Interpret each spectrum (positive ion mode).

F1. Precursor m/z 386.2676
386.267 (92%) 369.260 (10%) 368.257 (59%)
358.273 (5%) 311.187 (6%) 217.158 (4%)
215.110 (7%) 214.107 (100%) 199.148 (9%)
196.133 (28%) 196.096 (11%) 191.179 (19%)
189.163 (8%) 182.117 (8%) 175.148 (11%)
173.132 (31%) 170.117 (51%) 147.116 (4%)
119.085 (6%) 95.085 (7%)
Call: Ion C24H36NO3+, likely [M+H]+ of C24H35NO3; structure open. Retention 8.6 min.
Annotated peaks: 95.085 = C7H11+ | 119.085 = C9H11+ | 147.116 = C11H15+ | 170.117 = C9H16NO2+ | 173.132 = C13H17+ | 175.148 = C13H19+ | 182.117 = C10H16NO2+ | 189.163 = C14H21+ | 191.179 = C14H23+ | 196.096 = C10H14NO3+ | 196.133 = C11H18NO2+ | 199.148 = C15H19+ | 217.158 = C15H21O+ | 358.273 = C23H36NO2+ loss of CO | 368.257 = C24H34NO2+ loss of H2O | 386.267 = C24H36NO3+ precursor

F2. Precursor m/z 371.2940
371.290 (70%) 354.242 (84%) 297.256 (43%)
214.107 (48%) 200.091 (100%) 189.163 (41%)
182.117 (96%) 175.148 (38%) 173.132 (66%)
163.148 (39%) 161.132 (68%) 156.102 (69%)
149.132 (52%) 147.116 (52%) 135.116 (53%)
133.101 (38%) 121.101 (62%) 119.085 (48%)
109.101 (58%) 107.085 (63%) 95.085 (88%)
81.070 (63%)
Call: Ion formula C25H39O2+; adduct and structure open. This scan alone may not settle the call. Retention 8.5 min.
Annotated peaks: 81.070 = C6H9+ | 95.085 = C7H11+ | 107.085 = C8H11+ | 109.101 = C8H13+ | 119.085 = C9H11+ | 133.101 = C10H13+ | 135.116 = C10H15+ | 147.116 = C11H15+ | 149.132 = C11H17+ | 161.132 = C12H17+ | 163.148 = C12H19+ | 173.132 = C13H17+ | 175.148 = C13H19+ | 189.163 = C14H21+ | 297.256 = C22H33+ loss of C3H6O2 | 371.290 = C25H39O2+ precursor

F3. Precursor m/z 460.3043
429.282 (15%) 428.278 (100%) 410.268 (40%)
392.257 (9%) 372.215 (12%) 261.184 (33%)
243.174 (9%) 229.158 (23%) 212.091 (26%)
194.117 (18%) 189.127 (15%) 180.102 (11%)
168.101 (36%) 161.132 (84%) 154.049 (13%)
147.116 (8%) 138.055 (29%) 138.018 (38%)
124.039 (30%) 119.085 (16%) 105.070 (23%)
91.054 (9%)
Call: Ion C27H42NO5+, likely [M+H]+ of C27H41NO5; structure open. Retention 8.5 min.
Annotated peaks: 91.054 = C7H7+ | 105.070 = C8H9+ | 119.085 = C9H11+ | 124.039 = C6H6NO2+ | 138.018 = C6H4NO3+ | 138.055 = C7H8NO2+ | 147.116 = C11H15+ | 154.049 = C7H8NO3+ | 161.132 = C12H17+ | 168.101 = C9H14NO2+ | 180.102 = C10H14NO2+ | 189.127 = C13H17O+ | 194.117 = C11H16NO2+ | 212.091 = C10H14NO4+ | 229.158 = C16H21O+ | 243.174 = C17H23O+ | 261.184 = C17H25O2+ | 372.215 = C22H30NO4+ loss of C5H12O | 392.257 = C26H34NO2+ loss of CH8O3 | 410.268 = C26H36NO3+ loss of CH6O2 | 428.278 = C26H38NO4+ loss of CH4O

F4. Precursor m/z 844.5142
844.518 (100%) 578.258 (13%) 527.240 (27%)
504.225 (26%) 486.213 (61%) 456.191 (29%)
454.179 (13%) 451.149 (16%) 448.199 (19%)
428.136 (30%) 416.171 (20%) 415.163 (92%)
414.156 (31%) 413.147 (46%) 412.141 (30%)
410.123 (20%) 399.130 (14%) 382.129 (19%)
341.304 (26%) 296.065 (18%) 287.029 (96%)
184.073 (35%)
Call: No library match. Formula: undetermined. Retention 8.6 min.

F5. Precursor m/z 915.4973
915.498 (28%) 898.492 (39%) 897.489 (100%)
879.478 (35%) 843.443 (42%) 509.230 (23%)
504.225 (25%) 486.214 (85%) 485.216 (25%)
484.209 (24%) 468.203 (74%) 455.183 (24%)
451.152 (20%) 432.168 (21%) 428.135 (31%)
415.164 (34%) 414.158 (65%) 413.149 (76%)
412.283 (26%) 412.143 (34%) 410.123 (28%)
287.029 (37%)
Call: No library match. Formula: undetermined. Losses from the precursor: H2O to 897.489, 2 H2O to 879.478. Retention 8.5 min.

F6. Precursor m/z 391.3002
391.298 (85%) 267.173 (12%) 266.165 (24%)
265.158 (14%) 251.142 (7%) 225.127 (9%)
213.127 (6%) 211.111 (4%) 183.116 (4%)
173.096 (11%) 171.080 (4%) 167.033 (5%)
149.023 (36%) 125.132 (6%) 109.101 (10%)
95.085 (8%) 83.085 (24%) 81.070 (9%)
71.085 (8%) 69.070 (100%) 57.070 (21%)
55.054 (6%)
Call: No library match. Formula: undetermined. By mass alone: 125.132 C9H17+, 109.101 C8H13+, 95.085 C7H11+, 83.085 C6H11+, 81.070 C6H9+, 71.085 C5H11+, 69.070 C5H9+, 57.070 C4H9+, 55.054 C4H7+. Retention 8.5 min.

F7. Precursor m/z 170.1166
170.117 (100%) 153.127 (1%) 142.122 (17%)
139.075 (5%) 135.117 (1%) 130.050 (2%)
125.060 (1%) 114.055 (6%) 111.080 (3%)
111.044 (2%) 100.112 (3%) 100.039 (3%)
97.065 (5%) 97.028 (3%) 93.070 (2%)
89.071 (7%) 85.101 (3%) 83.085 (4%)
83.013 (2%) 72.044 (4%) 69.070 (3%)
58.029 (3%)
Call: Ion C9H16NO2+, likely [M+H]+ of C9H15NO2; structure open. Retention 8.5 min.
Annotated peaks: 58.029 = C2H4NO+ | 69.070 = C5H9+ | 72.044 = C3H6NO+ loss of C6H10O | 83.013 = C4H3O2+ loss of C5H13N | 83.085 = C6H11+ loss of C3H5NO2 | 85.101 = C6H13+ loss of C3H3NO2 | 93.070 = C7H9+ loss of C2H7NO2 | 97.028 = C5H5O2+ loss of C4H11N | 97.065 = C6H9O+ loss of C3H7NO | 100.039 = C4H6NO2+ loss of C5H10 | 100.112 = C6H14N+ loss of C3H2O2 | 111.044 = C6H7O2+ loss of C3H9N | 111.080 = C7H11O+ loss of C2H5NO | 114.055 = C5H8NO2+ loss of C4H8 | 125.060 = C7H9O2+ loss of C2H7N | 139.075 = C8H11O2+ loss of CH5N | 142.122 = C8H16NO+ loss of CO | 170.117 = C9H16NO2+ precursor

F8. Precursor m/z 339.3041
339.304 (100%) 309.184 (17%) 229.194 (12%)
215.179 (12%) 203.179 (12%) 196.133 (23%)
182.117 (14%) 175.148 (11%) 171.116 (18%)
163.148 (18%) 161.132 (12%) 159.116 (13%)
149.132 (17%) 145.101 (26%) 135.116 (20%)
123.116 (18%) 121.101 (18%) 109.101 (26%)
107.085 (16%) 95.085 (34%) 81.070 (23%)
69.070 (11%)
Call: Best ion formula, uncertain: C25H39+. Retention 8.5 min.
Chance of each structure for C25H42O2 [M+H-2H2O]+: CC(=CCCC(C)C1CCC2(C)CC3(O)C(C)CCC3C(C)=CCC12)CO, p=0.11 | CC(=CCCC(C)C1(O)CCC(C)=CCC=C(C)CCC=C(C)CC1)CO, p=0.04 | none of these, p=0.85
Annotated peaks: 69.070 = C5H9+ | 81.070 = C6H9+ | 95.085 = C7H11+ | 107.085 = C8H11+ | 109.101 = C8H13+ | 123.116 = C9H15+ | 135.116 = C10H15+ | 145.101 = C11H13+ | 149.132 = C11H17+ | 159.116 = C12H15+ | 161.132 = C12H17+ | 163.148 = C12H19+ | 171.116 = C13H15+ | 175.148 = C13H19+ | 203.179 = C15H23+ | 215.179 = C16H23+ | 229.194 = C17H25+ | 339.304 = C25H39+ precursor

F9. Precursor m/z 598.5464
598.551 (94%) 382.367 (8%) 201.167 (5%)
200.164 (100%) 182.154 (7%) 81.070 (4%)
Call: Best ion formula, uncertain: C35H72N3O4+. Retention 8.5 min.
Annotated peaks: 81.070 = C6H9+ | 182.154 = C11H20NO+ | 200.164 = C11H22NO2+ | 382.367 = C24H48NO2+ | 598.551 = C35H72N3O4+ precursor

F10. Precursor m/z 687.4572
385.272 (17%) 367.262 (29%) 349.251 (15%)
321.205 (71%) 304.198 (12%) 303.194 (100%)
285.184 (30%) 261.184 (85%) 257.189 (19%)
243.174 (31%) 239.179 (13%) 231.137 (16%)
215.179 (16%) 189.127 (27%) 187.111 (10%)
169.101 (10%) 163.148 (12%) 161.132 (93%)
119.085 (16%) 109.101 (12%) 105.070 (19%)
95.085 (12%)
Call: Best ion formula, uncertain: C42H64NaO6+. Another ion of the same compound would help confirm this. Retention 8.5 min.
Annotated peaks: 95.085 = C7H11+ | 105.070 = C8H9+ | 109.101 = C8H13+ | 119.085 = C9H11+ | 161.132 = C12H17+ | 163.148 = C12H19+ | 169.101 = C13H13+ | 187.111 = C13H15O+ | 189.127 = C13H17O+ | 215.179 = C16H23+ | 231.137 = C15H19O2+ | 239.179 = C18H23+ | 243.174 = C17H23O+ | 257.189 = C18H25O+ | 261.184 = C17H25O2+ | 285.184 = C19H25O2+ | 303.194 = C19H27O3+ | 321.205 = C19H29O4+ | 349.251 = C25H33O+ | 367.262 = C25H35O2+ | 385.272 = C25H37O3+

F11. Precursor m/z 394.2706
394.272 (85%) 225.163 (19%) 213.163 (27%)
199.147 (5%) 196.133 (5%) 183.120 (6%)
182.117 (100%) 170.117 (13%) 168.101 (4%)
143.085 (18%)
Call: Best ion formula, uncertain: C26H36NO2+. Retention 8.4 min.
Annotated peaks: 143.085 = C11H11+ | 168.101 = C9H14NO2+ | 170.117 = C9H16NO2+ | 182.117 = C10H16NO2+ | 196.133 = C11H18NO2+ | 199.147 = C15H19+ | 213.163 = C16H21+ | 225.163 = C17H21+ | 394.272 = C26H36NO2+ precursor

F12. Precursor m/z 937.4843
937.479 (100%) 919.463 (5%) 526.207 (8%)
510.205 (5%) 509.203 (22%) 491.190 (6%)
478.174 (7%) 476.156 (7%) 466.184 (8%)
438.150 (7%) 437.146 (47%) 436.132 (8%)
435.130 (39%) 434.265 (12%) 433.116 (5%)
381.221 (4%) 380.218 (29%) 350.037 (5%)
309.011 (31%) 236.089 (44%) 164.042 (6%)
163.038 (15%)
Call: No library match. Formula: undetermined. Retention 8.5 min.

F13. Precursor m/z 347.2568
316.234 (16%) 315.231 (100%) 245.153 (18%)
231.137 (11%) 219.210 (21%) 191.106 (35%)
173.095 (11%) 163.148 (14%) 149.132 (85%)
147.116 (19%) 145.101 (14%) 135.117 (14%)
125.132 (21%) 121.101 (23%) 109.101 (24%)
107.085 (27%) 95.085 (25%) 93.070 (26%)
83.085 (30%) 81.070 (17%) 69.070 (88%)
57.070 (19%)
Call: Ion C22H35O3+, likely [M+H]+ of C22H34O3; structure open. Retention 8.6 min.
Chance of each structure for C22H34O3 [M+H]+: Volemolide, COC12CCC3(C)C(CCC3C(C)C=CC(C)C(C)C)C1=CC(=O)O2, p=0.43 | COC(=O)C1=CC(=O)CCC2(C)C1CCC2C(C)C=CC(C)C(C)C, p=0.06 | Demethylincisterol A5, CC(=CC(C)C1CCC2C3=CC(=O)OC3(O)CCC21C)C(C)C(C)C, p=0.04 | none of these, p=0.47
Annotated peaks: 57.070 = C4H9+ | 69.070 = C5H9+ | 81.070 = C6H9+ | 83.085 = C6H11+ | 93.070 = C7H9+ | 95.085 = C7H11+ | 107.085 = C8H11+ | 109.101 = C8H13+ | 125.132 = C9H17+ | 135.117 = C10H15+ | 145.101 = C11H13+ | 147.116 = C11H15+ | 149.132 = C11H17+ | 163.148 = C12H19+ | 173.095 = C12H13O+ | 191.106 = C12H15O2+ | 219.210 = C16H27+ | 231.137 = C15H19O2+ | 245.153 = C16H21O2+ | 315.231 = C21H31O2+ loss of CH4O

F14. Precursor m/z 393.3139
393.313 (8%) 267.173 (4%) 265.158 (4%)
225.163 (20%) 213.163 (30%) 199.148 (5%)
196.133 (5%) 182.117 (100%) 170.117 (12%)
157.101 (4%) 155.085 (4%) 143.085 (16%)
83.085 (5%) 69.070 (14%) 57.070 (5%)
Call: Ion formula C28H41O+; adduct and structure open. This scan alone may not settle the call. Some main peaks are unassigned, so the spectrum may be mixed. Retention 8.5 min.

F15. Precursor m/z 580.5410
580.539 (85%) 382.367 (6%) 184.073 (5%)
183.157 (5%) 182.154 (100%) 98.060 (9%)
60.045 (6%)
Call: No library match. Tentative formulas, best first: C35H70N3O3+ (85% of fragment height). By mass alone: 98.060 C5H8NO+, 60.045 C2H6NO+. Retention 8.5 min.

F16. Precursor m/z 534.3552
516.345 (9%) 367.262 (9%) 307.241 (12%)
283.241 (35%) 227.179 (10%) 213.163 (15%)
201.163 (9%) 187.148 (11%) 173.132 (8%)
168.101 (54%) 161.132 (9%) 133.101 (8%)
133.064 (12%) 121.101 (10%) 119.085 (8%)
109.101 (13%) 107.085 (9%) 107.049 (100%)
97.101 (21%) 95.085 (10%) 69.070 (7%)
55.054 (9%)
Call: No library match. Tentative formulas, best first: C34H48NO4+ (100% of fragment height); C27H53NO7P+ (100% of fragment height). Assuming C34H48NO4+: fragment formulas: 516.345 C34H46NO3+, 367.262 C25H35O2+, 307.241 C23H31+, 283.241 C21H31+, 227.179 C17H23+, 213.163 C16H21+, 201.163 C15H21+, 187.148 C14H19+, 173.132 C13H17+, 168.101 C9H14NO2+, 161.132 C12H17+, 133.101 C10H13+, 133.064 C9H9O+, 119.085 C9H11+, 109.101 C8H13+, 107.085 C8H11+, 107.049 C7H7O+, 97.101 C7H13+, 95.085 C7H11+, 69.070 C5H9+, 55.054 C4H7+. Retention 8.5 min.

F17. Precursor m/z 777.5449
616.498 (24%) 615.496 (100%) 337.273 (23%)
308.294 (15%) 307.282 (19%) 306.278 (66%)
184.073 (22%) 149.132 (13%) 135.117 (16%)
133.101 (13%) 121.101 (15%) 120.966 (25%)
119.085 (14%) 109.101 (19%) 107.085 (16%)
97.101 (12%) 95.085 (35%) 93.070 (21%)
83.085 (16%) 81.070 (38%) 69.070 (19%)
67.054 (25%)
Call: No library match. Formula: undetermined. By mass alone: 149.132 C11H17+, 135.117 C10H15+, 133.101 C10H13+, 119.085 C9H11+, 109.101 C8H13+, 107.085 C8H11+, 97.101 C7H13+, 95.085 C7H11+, 93.070 C7H9+, 83.085 C6H11+, 81.070 C6H9+, 69.070 C5H9+, 67.054 C5H7+. Retention 8.6 min.

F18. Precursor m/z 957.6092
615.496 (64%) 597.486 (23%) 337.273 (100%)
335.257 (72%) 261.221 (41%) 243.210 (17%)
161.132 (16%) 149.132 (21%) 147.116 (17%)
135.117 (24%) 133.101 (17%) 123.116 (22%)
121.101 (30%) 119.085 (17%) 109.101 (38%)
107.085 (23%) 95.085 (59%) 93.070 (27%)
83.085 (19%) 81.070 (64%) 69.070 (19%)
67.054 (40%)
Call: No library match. Formula: undetermined. By mass alone: 161.132 C12H17+, 149.132 C11H17+, 147.116 C11H15+, 135.117 C10H15+, 133.101 C10H13+, 123.116 C9H15+, 119.085 C9H11+, 109.101 C8H13+, 107.085 C8H11+, 95.085 C7H11+, 93.070 C7H9+, 83.085 C6H11+, 81.070 C6H9+, 69.070 C5H9+, 67.054 C5H7+. Retention 8.5 min.

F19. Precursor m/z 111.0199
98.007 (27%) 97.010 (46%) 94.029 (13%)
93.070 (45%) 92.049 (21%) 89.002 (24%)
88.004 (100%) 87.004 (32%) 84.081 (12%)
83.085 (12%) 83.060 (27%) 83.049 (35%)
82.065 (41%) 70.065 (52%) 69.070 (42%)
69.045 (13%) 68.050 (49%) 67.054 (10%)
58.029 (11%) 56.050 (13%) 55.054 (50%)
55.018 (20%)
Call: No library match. Formula: undetermined. By mass alone: 55.018 C3H3O+. Retention 8.4 min.

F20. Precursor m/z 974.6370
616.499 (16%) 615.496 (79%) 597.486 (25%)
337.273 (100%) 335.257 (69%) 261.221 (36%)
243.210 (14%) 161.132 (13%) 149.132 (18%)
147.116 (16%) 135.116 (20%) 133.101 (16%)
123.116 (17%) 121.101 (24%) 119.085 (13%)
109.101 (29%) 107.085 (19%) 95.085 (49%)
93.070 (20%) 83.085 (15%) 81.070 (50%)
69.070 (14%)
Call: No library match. Formula: undetermined. By mass alone: 161.132 C12H17+, 149.132 C11H17+, 147.116 C11H15+, 135.116 C10H15+, 133.101 C10H13+, 123.116 C9H15+, 119.085 C9H11+, 109.101 C8H13+, 107.085 C8H11+, 95.085 C7H11+, 93.070 C7H9+, 83.085 C6H11+, 81.070 C6H9+, 69.070 C5H9+. Retention 8.4 min.

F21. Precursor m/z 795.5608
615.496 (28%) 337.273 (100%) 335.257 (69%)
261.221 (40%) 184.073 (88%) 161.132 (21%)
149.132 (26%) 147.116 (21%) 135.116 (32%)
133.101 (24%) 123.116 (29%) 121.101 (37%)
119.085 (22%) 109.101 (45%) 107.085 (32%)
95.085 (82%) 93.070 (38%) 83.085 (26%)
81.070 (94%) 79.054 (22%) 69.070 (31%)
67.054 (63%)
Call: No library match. Formula: undetermined. By mass alone: 161.132 C12H17+, 149.132 C11H17+, 147.116 C11H15+, 135.116 C10H15+, 133.101 C10H13+, 123.116 C9H15+, 119.085 C9H11+, 109.101 C8H13+, 107.085 C8H11+, 95.085 C7H11+, 93.070 C7H9+, 83.085 C6H11+, 81.070 C6H9+, 79.054 C6H7+, 69.070 C5H9+, 67.054 C5H7+. Retention 8.5 min.

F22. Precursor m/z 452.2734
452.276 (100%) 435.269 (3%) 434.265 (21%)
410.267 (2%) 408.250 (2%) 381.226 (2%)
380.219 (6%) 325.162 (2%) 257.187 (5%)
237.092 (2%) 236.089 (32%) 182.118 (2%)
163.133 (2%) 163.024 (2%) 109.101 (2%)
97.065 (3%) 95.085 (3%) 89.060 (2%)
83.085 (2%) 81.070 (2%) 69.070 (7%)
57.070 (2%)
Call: Best ion formula, uncertain: C26H39NNaO4+. This spectrum alone may not be enough to confirm it. Retention 8.5 min.
Annotated peaks: 57.070 = C4H9+ | 69.070 = C5H9+ | 81.070 = C6H9+ | 83.085 = C6H11+ | 95.085 = C7H11+ | 97.065 = C6H9O+ | 109.101 = C8H13+ | 163.133 = C8H19O3+ | 182.118 = C10H16NO2+ | 236.089 = C10H15NNaO4+ | 257.187 = C16H26NaO+ | 380.219 = C22H31NNaO3+ loss of C4H8O | 408.250 = C24H35NNaO3+ loss of C2H4O | 434.265 = C26H37NNaO3+ loss of H2O | 452.276 = C26H39NNaO4+ precursor

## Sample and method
Organism: Alternaria
Mass spectrometer: Q Exactive
Extract: ethyl acetate
Material: fungal culture extract
Method: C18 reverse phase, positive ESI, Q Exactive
Time: 3 weeks
Dataset: Chemical and Genetic Fungal Diversity
Accession: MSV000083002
